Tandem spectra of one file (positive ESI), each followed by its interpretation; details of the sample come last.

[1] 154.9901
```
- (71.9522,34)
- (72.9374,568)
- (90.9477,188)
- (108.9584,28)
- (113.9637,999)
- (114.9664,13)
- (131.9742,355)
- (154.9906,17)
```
Likely inorganic or metal-containing ion. Confidence 0.80. RT 288 s.

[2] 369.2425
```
- (50.9849,52)
- (74.0713,133)
- (93.0695,66) (C7H9+)
- (173.0965,109) (C12H13O+ (loss of C12H20O2))
- (175.1134,106)
- (225.1640,82) (C17H21+ (loss of C7H12O3))
- (231.8038,76)
- (313.9251,84)
- (346.3960,73)
- (351.2329,404) (C24H31O2+ (loss of H2O))
- (369.2425,999) (C24H33O3+ precursor)
```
Ion formula probably C24H33O3+. Confidence 0.83. RT 289 s.
Possible structures (probability): 12alpha-hydroxy-3-oxochola-4,6-dien-24-oate, CC(CCC(=O)O)C1CCC2C3C=CC4=CC(=O)CCC4(C)C3CC(O)C12C as [M+H-H2O]+: 22%; CCC12CCC(=O)C=C1CCC1C2=CCC2(C)C1CCCC21CCC(=O)O1 as [M+H]+: 6%; CC12CCC(=O)C=C1CCC1C2=CCC2(C)C1CCCCC21CCC(=O)O1 as [M+H]+: 5%; CC(C=CC(=O)O)C1CCC2C3C=CC4=CC(=O)CCC4(C)C3CCC12C as [M+H]+: 4%; other: 63%

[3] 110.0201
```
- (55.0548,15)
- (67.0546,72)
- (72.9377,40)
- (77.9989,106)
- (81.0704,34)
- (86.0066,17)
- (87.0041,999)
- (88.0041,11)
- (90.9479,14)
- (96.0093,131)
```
Reads as magnesium adduct ion (MgC2H4N3O+). This scan alone may not settle the call. Confidence 0.90. RT 290 s.

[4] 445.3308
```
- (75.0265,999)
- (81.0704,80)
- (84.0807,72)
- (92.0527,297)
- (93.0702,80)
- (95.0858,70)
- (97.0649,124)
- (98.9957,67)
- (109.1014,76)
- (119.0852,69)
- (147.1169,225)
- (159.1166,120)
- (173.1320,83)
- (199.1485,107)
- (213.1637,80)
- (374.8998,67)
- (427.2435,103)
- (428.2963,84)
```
Composition C28H45O4+; not identified further. This scan alone may not settle the call. Some main peaks are unassigned, so the spectrum may be mixed. RT 291 s.

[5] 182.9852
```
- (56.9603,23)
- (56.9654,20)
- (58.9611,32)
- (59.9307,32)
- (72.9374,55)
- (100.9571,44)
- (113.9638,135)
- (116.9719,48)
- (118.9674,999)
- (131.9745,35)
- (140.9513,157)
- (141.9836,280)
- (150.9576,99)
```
Likely inorganic or metal-containing ion. Confidence 0.80. RT 292 s.

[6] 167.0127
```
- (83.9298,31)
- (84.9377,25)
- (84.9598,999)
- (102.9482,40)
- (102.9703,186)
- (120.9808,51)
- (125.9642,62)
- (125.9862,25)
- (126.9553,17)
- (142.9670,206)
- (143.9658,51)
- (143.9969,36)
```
Likely inorganic or metal-containing ion. Confidence 0.80. RT 296 s.

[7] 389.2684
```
- (95.0858,77) (C7H11+)
- (105.0707,74) (C8H9+)
- (107.0857,57) (C8H11+)
- (123.0815,53)
- (135.1170,53) (C10H15+)
- (145.1021,72) (C11H13+)
- (147.1170,88) (C11H15+)
- (149.1333,67) (C11H17+)
- (157.1016,80) (C12H13+)
- (159.1168,55) (C12H15+)
- (171.1180,56)
- (175.1122,54) (C12H15O+)
- (185.1321,67) (C14H17+)
- (193.1231,156) (C12H17O2+ (loss of C12H20O2))
- (335.2379,75) (C24H31O+ (loss of 3 H2O))
- (353.2476,217) (C24H33O2+ (loss of 2 H2O))
- (371.2599,221)
- (389.2696,999) (C24H37O4+ precursor)
```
Composition C24H37O4+; not identified further. Likely class: Steroids and steroid derivatives. Confidence 1.00. RT 297 s.
Possible structures for C24H36O4 [M+H]+ (probability): 3beta-Hydroxy-11-oxo-5beta-chol-8-en-24-oic Acid, CC(CCC(=O)O)C1CCC2C3=C(C(=O)CC21C)C1(C)CCC(O)CC1CC3: 18%; 3beta-Hydroxy-7-oxochol-5-en-24-oic Acid, CC(CCC(=O)O)C1CCC2C3C(=O)C=C4CC(O)CCC4(C)C3CCC12C: 9%; 3,6-Diketocholanic acid, CC(CCC(=O)O)C1CCC2C3CC(=O)C4CC(=O)CCC4(C)C3CCC12C: 4%; other: 69%

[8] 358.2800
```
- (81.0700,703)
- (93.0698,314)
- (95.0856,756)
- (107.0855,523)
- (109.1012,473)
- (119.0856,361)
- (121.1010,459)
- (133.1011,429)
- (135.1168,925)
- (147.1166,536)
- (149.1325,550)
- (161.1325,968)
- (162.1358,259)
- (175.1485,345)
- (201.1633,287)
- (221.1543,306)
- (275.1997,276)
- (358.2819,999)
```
Small ions: 149.1325 C11H17+, 147.1166 C11H15+, 135.1168 C10H15+, 133.1011 C10H13+, 121.1010 C9H13+, 119.0856 C9H11+, 109.1012 C8H13+, 107.0855 C8H11+, 95.0856 C7H11+, 93.0698 C7H9+, 81.0700 C6H9+. RT 298 s.

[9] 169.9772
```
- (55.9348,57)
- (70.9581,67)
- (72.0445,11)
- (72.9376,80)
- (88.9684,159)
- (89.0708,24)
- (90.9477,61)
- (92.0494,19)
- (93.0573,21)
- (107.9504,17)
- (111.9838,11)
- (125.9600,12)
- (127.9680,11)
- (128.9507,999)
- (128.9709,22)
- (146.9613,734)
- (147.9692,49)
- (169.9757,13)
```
Likely inorganic or metal-containing ion. Confidence 0.80. RT 302 s.

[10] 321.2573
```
- (81.0700,51) (C6H9+)
- (95.0855,47) (C7H11+)
- (105.0699,48) (C8H9+)
- (107.0855,44) (C8H11+)
- (145.1012,52) (C11H13+ (loss of C13H20))
- (149.1326,37) (C11H17+ (loss of C13H16))
- (159.1168,101) (C12H15+ (loss of C12H18))
- (171.1169,34) (C13H15+ (loss of C11H18))
- (173.1327,48) (C13H17+ (loss of C11H16))
- (197.1323,35) (C15H17+ (loss of C9H16))
- (199.1481,43) (C15H19+ (loss of C9H14))
- (211.1481,82) (C16H19+ (loss of C8H14))
- (213.1637,40) (C16H21+ (loss of C8H12))
- (225.1634,58) (C17H21+ (loss of C7H12))
- (239.1797,42) (C18H23+ (loss of C6H10))
- (251.1786,48) (C19H23+ (loss of C5H10))
- (265.1947,72) (C20H25+ (loss of C4H8))
- (321.2574,999) (C24H33+ precursor)
```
Ion formula probably C24H33+. This scan alone may not settle the call. Confidence 0.74. RT 305 s.

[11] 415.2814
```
- (81.0699,6) (C6H9+)
- (95.0855,9) (C7H11+)
- (107.0854,5) (C8H11+)
- (135.1161,5) (C10H15+)
- (161.1328,7) (C12H17+)
- (415.2812,999) (C24H40NaO4+ precursor)
```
[M+Na]+ of C24H40O4; a weak lead is ChenoDeoxyCholic acid, CC(CCC(=O)O)C1CCC2C3C(O)CC4CC(O)CCC4(C)C3CCC12C or something close to it. Confidence 0.52. RT 306 s.
Possible structures for C24H40O4 [M+Na]+ (probability): ChenoDeoxyCholic acid, CC(CCC(=O)O)C1CCC2C3C(O)CC4CC(O)CCC4(C)C3CCC12C: 34%; Deoxycholic acid, CC(CCC(=O)O)C1CCC2C3CCC4CC(O)CCC4(C)C3CC(O)C12C: 9%; Hyodeoxycholic acid, CC(CCC(=O)O)C1CCC2C3CC(O)C4CC(O)CCC4(C)C3CCC12C: 4%; other: 53%

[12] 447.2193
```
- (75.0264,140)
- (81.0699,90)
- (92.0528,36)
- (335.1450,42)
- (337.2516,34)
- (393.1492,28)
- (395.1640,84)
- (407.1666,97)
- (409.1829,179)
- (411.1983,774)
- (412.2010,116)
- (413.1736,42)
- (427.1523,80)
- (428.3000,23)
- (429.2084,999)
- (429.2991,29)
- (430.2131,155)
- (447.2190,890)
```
Mass differences fit H2O to 429.2084, 2 H2O to 411.1983. Small ions: 81.0699 C6H9+. Tentative formulas, best first: C25H35O5S+, score 0.31. RT 308 s.

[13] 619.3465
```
- (148.0733,241) (C7H11NNaO+)
- (184.0733,40) (C10H11NNaO+)
- (202.0837,947) (C10H13NNaO2+)
- (203.0867,45)
- (315.1672,999)
- (316.1711,92)
- (327.1678,187) (C17H24N2NaO3+)
- (328.1716,26)
```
Likely Stercobilinogen, CCC1C(=O)NC(Cc2[nH]c(Cc3[nH]c(CC4NC(=O)C(C)C4CC)c(C)c3CCC(=O)O)c(CCC(=O)O)c2C)C1C (C33H48N4O6, [M+Na]+). Confidence 0.77. RT 309 s.
Possible structures for C33H48N4O6 [M+Na]+ (probability): Stercobilinogen, CCC1C(=O)NC(Cc2[nH]c(Cc3[nH]c(CC4NC(=O)C(C)C4CC)c(C)c3CCC(=O)O)c(CCC(=O)O)c2C)C1C: 77%; other: 23%

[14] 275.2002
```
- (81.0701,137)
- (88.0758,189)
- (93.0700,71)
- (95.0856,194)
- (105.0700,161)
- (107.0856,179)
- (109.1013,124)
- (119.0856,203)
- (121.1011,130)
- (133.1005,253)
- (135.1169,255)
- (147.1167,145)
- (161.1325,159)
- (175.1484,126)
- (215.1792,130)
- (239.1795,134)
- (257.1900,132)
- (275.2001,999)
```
Mass differences fit H2O to 257.1900, 2 H2O to 239.1795, C2H4O2 to 215.1792. Small ions: 161.1325 C12H17+, 147.1167 C11H15+, 135.1169 C10H15+, 121.1011 C9H13+, 119.0856 C9H11+, 109.1013 C8H13+, 107.0856 C8H11+, 105.0700 C8H9+, 95.0856 C7H11+, 93.0700 C7H9+, 81.0701 C6H9+. RT 311 s.

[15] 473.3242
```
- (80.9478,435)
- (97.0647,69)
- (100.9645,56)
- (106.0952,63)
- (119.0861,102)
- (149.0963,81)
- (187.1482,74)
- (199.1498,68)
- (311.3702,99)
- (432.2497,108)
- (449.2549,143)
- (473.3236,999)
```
Ion formula probably C29H45O5+. This scan alone may not settle the call. RT 311 s.

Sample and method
Source: Rattus
Acquired on: Q Exactive
Preparation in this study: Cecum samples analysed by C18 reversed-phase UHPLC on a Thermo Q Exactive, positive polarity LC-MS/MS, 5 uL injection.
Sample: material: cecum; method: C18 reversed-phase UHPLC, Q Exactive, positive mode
Data set: SEED - Rat Cecum
Tags: SEED, CMI, rat, cecum
